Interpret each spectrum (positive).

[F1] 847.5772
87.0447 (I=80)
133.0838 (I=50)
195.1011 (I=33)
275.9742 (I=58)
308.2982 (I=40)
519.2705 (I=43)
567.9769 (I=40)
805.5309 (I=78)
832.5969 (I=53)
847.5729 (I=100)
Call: Tentative composition C42H85O16+. What was isolated is the M+2 isotope of that ion. Observed at 414 s.

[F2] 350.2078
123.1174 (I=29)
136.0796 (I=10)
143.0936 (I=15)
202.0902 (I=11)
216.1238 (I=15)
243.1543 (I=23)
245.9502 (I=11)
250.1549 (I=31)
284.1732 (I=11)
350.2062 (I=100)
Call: Low-mass fragments fit 123.1174 C9H15+. No formula scored well. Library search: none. Observed at 191 s.

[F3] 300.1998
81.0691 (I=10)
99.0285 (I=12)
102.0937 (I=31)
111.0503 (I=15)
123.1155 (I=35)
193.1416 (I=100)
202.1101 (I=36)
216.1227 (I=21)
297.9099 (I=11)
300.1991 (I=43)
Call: Tentative composition C12H30NO7+. This spectrum alone may not be enough to confirm it. Observed at 182 s.

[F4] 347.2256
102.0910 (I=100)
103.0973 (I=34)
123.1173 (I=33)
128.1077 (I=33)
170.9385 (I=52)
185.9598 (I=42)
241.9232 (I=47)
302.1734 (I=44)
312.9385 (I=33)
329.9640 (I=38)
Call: Low-mass fragments fit 128.1077 C7H14NO+, 123.1173 C9H15+. No formula scored well. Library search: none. Observed at 124 s.

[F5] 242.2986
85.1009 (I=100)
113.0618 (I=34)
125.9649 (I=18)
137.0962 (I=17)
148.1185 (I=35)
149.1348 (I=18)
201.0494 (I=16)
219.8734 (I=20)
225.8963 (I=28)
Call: No formula scored well. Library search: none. Observed at 482 s.

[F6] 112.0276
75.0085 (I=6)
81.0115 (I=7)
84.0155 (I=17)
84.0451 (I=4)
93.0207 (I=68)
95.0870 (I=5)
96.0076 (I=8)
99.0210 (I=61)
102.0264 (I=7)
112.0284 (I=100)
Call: Low-mass fragments fit 96.0076 C4H2NO2+. No formula scored well. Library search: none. Observed at 134 s.

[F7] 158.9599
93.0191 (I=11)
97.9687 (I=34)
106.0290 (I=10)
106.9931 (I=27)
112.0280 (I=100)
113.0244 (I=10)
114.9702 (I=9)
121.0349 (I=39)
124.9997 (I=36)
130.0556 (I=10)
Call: Reads as inorganic or metal-containing ion. This scan alone may not settle the call. Observed at 38 s.

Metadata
Species: Homo sapiens
Instrument: maXis
Study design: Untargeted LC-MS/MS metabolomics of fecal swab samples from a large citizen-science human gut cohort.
Material: feces
Extract: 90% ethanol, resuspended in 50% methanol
Study: AmericanGut3K dataset
Tags: Fecal
